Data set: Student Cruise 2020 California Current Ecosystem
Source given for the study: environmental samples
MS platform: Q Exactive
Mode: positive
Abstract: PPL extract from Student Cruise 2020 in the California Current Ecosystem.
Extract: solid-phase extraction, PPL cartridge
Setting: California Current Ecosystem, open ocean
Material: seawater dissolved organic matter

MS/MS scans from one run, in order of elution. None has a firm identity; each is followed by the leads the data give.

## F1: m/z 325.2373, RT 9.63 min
strong, > 10 % | 79.0549 [C6H7+] 81.0705 [C6H9+] 85.0655 [C5H9O+] 91.0547 [C7H7+] 93.0704 [C7H9+] 95.0495 [C6H7O+] 95.0860 [C7H11+] 105.0702 [C8H9+] 107.0858 [C8H11+] 109.0650 [C7H9O+] 109.1015 [C8H13+] 119.0858 [C9H11+] 121.1014 [C9H13+] 123.1170 [C9H15+] 131.0857 [C10H11+] 133.1012 [C10H13+] 135.0804 [C9H11O+] 135.1169 [C10H15+] 145.1011 [C11H13+] 147.1166 [C11H15+] 149.0963 [C10H13O+] 149.1325 [C11H17+] 159.1169 [C12H15+] 173.1326 [C13H17+] 187.1484 205.1952 [C15H25+] 215.1793 [C16H23+] 233.1900 [C16H25O+]
What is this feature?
Likely the lipid MG 16:3 (C19H32O4, [M+H]+). (p = 0.87)

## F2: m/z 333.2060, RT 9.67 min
strong, > 10 % | 81.0704 [C6H9+] 83.0609 93.0704 [C7H9+] 95.0860 [C7H11+] 105.0703 [C8H9+] 107.0858 [C8H11+] 109.1015 [C8H13+] 119.0857 [C9H11+] 121.1012 [C9H13+] 129.0658 131.0856 [C10H11+] 133.1013 [C10H13+] 135.0805 [C9H11O+] 135.1168 [C10H15+] 145.1010 [C11H13+] 149.0959 [C10H13O+] 157.1010 [C12H13+] 159.1168 [C12H15+] 171.1168 [C13H15+] 173.1323 [C13H17+] 213.1275 [C15H17O+] 273.1491 [C17H21O3+] 273.1856 [C18H25O2+] 287.2011 [C19H27O2+] 297.1851 [C20H25O2+] 301.1435 315.1958 [C20H27O3+] 333.2066 [C20H29O4+ precursor]
Which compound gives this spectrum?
The ion is C20H29O4+. (p = 1.00)

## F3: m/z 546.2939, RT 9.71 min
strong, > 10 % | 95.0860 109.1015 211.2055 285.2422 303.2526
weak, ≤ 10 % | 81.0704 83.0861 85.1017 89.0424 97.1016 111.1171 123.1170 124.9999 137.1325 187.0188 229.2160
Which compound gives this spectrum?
The ion is C23H48NO11S+.

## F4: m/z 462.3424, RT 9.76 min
strong, > 10 % | 104.1074 [C5H14NO+] 132.1020 [C6H14NO2+] 462.3423 [C24H48NO7+ precursor]
weak, ≤ 10 % | 86.0970 178.1073 [C7H16NO4+] 334.3103 426.3738
Annotation?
[M+H]+ of C24H47NO7; a weak lead is LDGCC 14:0, CCCCCCCCCCCCCC(=O)OCC(O)COC(OCC[N+](C)(C)C)C(=O)[O-] or something close to it. (p = 0.65).
Chance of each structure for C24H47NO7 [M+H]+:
LDGCC 14:0, CCCCCCCCCCCCCC(=O)OCC(O)COC(OCC[N+](C)(C)C)C(=O)[O-] 0.44
something else 0.56

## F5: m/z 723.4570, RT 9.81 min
strong, > 10 % | 304.2998 [C21H38N+] 663.4362 705.4476 [C42H61N2O7+] 723.4579 [C42H63N2O8+ precursor]
weak, ≤ 10 % | 79.0549 [C6H7+] 84.0815 [C5H10N+] 91.0550 [C7H7+] 93.0703 [C7H9+] 95.0498 [C6H7O+] 104.1075 [C5H14NO+] 105.0705 [C8H9+] 107.0858 [C8H11+] 119.0860 [C9H11+] 121.0657 [C8H9O+] 121.1014 [C9H13+] 133.1015 [C10H13+] 135.0807 [C9H11O+] 145.1015 [C11H13+] 147.0811 [C10H11O+] 157.1013 [C12H13+] 161.0960 [C11H13O+] 184.0741 243.1024 [C15H15O3+] 305.3030 306.3092 627.4137 [C37H57NO7+•] 645.4254 [C37H59NO8+•] 687.4359
What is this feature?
Tentative composition C42H63N2O8+. (p = 0.57)

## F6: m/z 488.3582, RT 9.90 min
strong, > 10 % | 104.1074 [C5H14NO+] 132.1020 [C6H14NO2+] 488.3588 [C26H50NO7+ precursor]
weak, ≤ 10 % | 81.0705 [C6H9+] 86.0971 [C5H12N+] 93.0704 95.0861 [C7H11+] 97.0653 [C6H9O+] 105.0703 107.0860 [C8H11+] 109.1015 [C8H13+] 119.0856 [C9H11+] 121.1013 [C9H13+] 131.0858 133.1010 [C10H13+] 135.0805 141.0914 149.0963 157.1010 178.1073 [C7H16NO4+]
What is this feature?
[M+H]+ of C26H49NO7; probably CCCCCCC=CCCCCCCCC(=O)OCC(O)COC(OCC[N+](C)(C)C)C(=O)[O-] or a near isomer. (p = 0.71).
Chance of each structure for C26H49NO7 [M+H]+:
CCCCCCC=CCCCCCCCC(=O)OCC(O)COC(OCC[N+](C)(C)C)C(=O)[O-] 0.71
something else 0.29

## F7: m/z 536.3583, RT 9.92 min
strong, > 10 % | 104.1074 [C5H14NO+] 132.1020 [C6H14NO2+] 536.3585 [C30H50NO7+ precursor]
weak, ≤ 10 % | 86.0970 [C5H12N+] 184.0733
Identity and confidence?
Tentative composition C30H50NO7+. A better scan would help confirm this. (p = 0.79)

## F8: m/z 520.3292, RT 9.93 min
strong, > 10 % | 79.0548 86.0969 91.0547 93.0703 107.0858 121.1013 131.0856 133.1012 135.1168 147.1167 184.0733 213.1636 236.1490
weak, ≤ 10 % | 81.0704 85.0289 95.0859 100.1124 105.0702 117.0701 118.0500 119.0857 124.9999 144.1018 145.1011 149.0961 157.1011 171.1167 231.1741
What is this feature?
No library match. No formula scored well. By mass alone: 144.1018 C7H14NO2+, 135.1168 C10H15+, 133.1012 C10H13+, 131.0856 C10H11+, 121.1013 C9H13+, 119.0857 C9H11+, 107.0858 C8H11+, 105.0702 C8H9+, 100.1124 C6H14N+, 95.0859 C7H11+, 93.0703 C7H9+, 91.0547 C7H7+, 86.0969 C5H12N+, 85.0289 C4H5O2+, 81.0704 C6H9+, 79.0548 C6H7+.

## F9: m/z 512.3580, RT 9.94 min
strong, > 10 % | 104.1074 [C5H14NO+] 132.1020 [C6H14NO2+] 512.3586 [C28H50NO7+ precursor]
weak, ≤ 10 % | 86.0970 [C5H12N+] 184.0737
What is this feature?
[M+H]+ of C28H49NO7; probably LDGCC 18:3, CCC=CCC=CCC=CCCCCCCCC(=O)OCC(O)COC(OCC[N+](C)(C)C)C(=O)[O-] or a near isomer. Likely class: Fatty Acyls. (p = 0.72).
Chance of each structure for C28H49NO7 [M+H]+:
LDGCC 18:3, CCC=CCC=CCC=CCCCCCCCC(=O)OCC(O)COC(OCC[N+](C)(C)C)C(=O)[O-] 0.72
something else 0.28

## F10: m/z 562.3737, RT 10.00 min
strong, > 10 % | 104.1073 [C5H14NO+] 132.1020 [C6H14NO2+] 562.3737 [C32H52NO7+ precursor]
weak, ≤ 10 % | 86.0970 [C5H12N+] 178.1075 [C7H16NO4+]
Identity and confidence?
[M+H]+ of C32H51NO7; a weak lead is LDGCC 22:6, CCC=CCC=CCC=CCC=CCC=CCC=CCCC(=O)OCC(O)COC(OCC[N+](C)(C)C)C(=O)[O-] or something close to it. Likely class: Glycerolipids. (p = 0.67).
Chance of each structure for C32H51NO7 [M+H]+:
LDGCC 22:6, CCC=CCC=CCC=CCC=CCC=CCC=CCCC(=O)OCC(O)COC(OCC[N+](C)(C)C)C(=O)[O-] 0.67
CCC=CCC=CCC=CCC=CCC=CCC=CCCC(=O)OC(CO)COC(OCC[N+](C)(C)C)C(=O)[O-] (in silico) 0.03
something else 0.30

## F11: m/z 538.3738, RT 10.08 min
strong, > 10 % | 104.1074 [C5H14NO+] 132.1020 [C6H14NO2+] 538.3739 [C30H52NO7+ precursor]
weak, ≤ 10 % | 86.0970 [C5H12N+]
What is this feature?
[M+H]+ of C30H51NO7; probably LDGCC 20:4, CCC=CCC=CCC=CCC=CCCCCCCC(=O)OCC(O)COC(OCC[N+](C)(C)C)C(=O)[O-] or a near isomer. A better scan would help confirm this. (p = 0.77).
Chance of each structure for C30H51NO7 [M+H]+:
LDGCC 20:4, CCC=CCC=CCC=CCC=CCCCCCCC(=O)OCC(O)COC(OCC[N+](C)(C)C)C(=O)[O-] 0.26
something else 0.74

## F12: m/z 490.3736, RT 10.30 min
strong, > 10 % | 104.1073 [C5H14NO+] 132.1019 [C6H14NO2+] 490.3735 [C26H52NO7+ precursor]
weak, ≤ 10 % | 86.0969
Annotation?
[M+H]+ of C26H51NO7; probably LDGCC 16:0, CCCCCCCCCCCCCCCC(=O)OCC(O)COC(OCC[N+](C)(C)C)C(=O)[O-] or a near isomer. (p = 0.84).
Chance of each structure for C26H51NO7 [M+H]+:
LDGCC 16:0, CCCCCCCCCCCCCCCC(=O)OCC(O)COC(OCC[N+](C)(C)C)C(=O)[O-] 0.84
something else 0.16

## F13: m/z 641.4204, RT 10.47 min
strong, > 10 % | 81.0705 [C6H9+] 93.0704 [C7H9+] 105.0702 [C8H9+] 107.0859 [C8H11+] 109.1014 [C8H13+] 119.0857 [C9H11+] 121.1014 [C9H13+] 131.0858 [C10H11+] 133.1011 [C10H13+] 135.0804 [C9H11O+] 143.0856 [C11H11+] 145.1011 [C11H13+] 147.0807 [C10H11O+] 149.0961 [C10H13O+] 151.0751 [C9H11O2+] 157.1012 [C12H13+] 159.1167 [C12H15+] 165.0908 [C10H13O2+] 169.1009 [C13H13+] 171.1165 [C13H15+] 183.1169 [C14H15+] 197.1327 [C15H17+] 203.1428 [C14H19O+] 209.1330 [C16H17+] 215.1431 [C15H19O+] 221.1538 [C14H21O2+] 549.3578 [C35H49O5+] 641.4248 [C42H57O5+ precursor]
Identity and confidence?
The ion is C42H57O5+. (p = 0.95).
Chance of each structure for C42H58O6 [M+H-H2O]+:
Fucoxanthin, CC(=O)OC1CC(C)(C)C(=C=CC(C)=CC=CC(C)=CC=CC=C(C)C=CC=C(C)C(=O)CC23OC2(C)CC(O)CC3(C)C)C(C)(O)C1 0.23
something else 0.77

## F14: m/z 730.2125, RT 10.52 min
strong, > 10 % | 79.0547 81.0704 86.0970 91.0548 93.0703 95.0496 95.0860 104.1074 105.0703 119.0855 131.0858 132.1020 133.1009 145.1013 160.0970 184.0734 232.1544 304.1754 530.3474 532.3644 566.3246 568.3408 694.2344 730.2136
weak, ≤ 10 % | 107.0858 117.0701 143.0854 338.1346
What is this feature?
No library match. No formula scored well. By mass alone: 160.0970 C7H14NO3+, 145.1013 C11H13+, 132.1020 C6H14NO2+, 131.0858 C10H11+, 119.0855 C9H11+, 117.0701 C9H9+, 107.0858 C8H11+, 105.0703 C8H9+, 104.1074 C5H14NO+, 95.0860 C7H11+, 95.0496 C6H7O+, 93.0703 C7H9+, 91.0548 C7H7+, 86.0970 C5H12N+, 81.0704 C6H9+, 79.0547 C6H7+. Commonly read as 104.1074 (choline), though other structures fit.

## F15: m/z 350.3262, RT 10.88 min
strong, > 10 % | 85.1017 [C6H13+] 89.0602 133.0860 151.0965 [C6H15O4+] 333.2997
weak, ≤ 10 % | 99.1174 107.0708 [C4H11O3+]
What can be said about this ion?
[M+NH4]+ of C19H40O4; a weak lead is 2-[2-(2-tridecoxyethoxy)ethoxy]ethanol, CCCCCCCCCCCCCOCCOCCOCCO or something close to it. (p = 0.57).
Chance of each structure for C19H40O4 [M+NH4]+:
2-[2-(2-tridecoxyethoxy)ethoxy]ethanol, CCCCCCCCCCCCCOCCOCCOCCO 0.57
something else 0.43

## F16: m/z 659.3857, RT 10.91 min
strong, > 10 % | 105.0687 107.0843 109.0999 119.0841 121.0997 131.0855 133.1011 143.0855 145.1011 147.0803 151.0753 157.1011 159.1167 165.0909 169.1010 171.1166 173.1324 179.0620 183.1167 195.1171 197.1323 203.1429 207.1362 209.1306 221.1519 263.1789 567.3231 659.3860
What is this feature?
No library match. No formula scored well. By mass alone: 143.0855 C11H11+, 133.1011 C10H13+, 131.0855 C10H11+.

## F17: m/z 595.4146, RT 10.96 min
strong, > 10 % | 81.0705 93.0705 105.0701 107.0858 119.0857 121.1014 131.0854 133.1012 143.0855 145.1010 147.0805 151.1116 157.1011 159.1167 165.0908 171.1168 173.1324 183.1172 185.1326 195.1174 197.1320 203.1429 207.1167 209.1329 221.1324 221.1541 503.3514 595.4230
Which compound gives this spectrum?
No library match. No formula scored well. By mass alone: 147.0805 C10H11O+, 143.0855 C11H11+, 133.1012 C10H13+, 131.0854 C10H11+, 121.1014 C9H13+, 119.0857 C9H11+, 107.0858 C8H11+, 105.0701 C8H9+, 93.0705 C7H9+, 81.0705 C6H9+.

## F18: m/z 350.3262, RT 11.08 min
strong, > 10 % | 85.1017 [C6H13+] 89.0602 133.0860 151.0964 [C6H15O4+]
weak, ≤ 10 % | 107.0706 [C4H11O3+] 117.0911 [C6H13O2+]
What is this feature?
[M+NH4]+ of C19H40O4; a weak lead is 2-[2-(2-tridecoxyethoxy)ethoxy]ethanol, CCCCCCCCCCCCCOCCOCCOCCO or something close to it. Likely class: Organooxygen compounds. (p = 0.56).
Chance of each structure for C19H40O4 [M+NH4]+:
2-[2-(2-tridecoxyethoxy)ethoxy]ethanol, CCCCCCCCCCCCCOCCOCCOCCO 0.56
something else 0.44

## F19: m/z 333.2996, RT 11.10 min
strong, > 10 % | 85.1017 [C6H13+] 89.0602 133.0860 151.0965 [C6H15O4+]
weak, ≤ 10 % | 107.0706 [C4H11O3+]
What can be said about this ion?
[M+H]+ of C19H40O4; a weak lead is 2-[2-(2-tridecoxyethoxy)ethoxy]ethanol, CCCCCCCCCCCCCOCCOCCOCCO or something close to it. Likely class: Organooxygen compounds. (p = 0.62).
Chance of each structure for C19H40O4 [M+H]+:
2-[2-(2-tridecoxyethoxy)ethoxy]ethanol, CCCCCCCCCCCCCOCCOCCOCCO 0.62
2-[2-[2-(11-methyldodecoxy)ethoxy]ethoxy]ethanol, CC(C)CCCCCCCCCCOCCOCCOCCO 0.04
something else 0.34
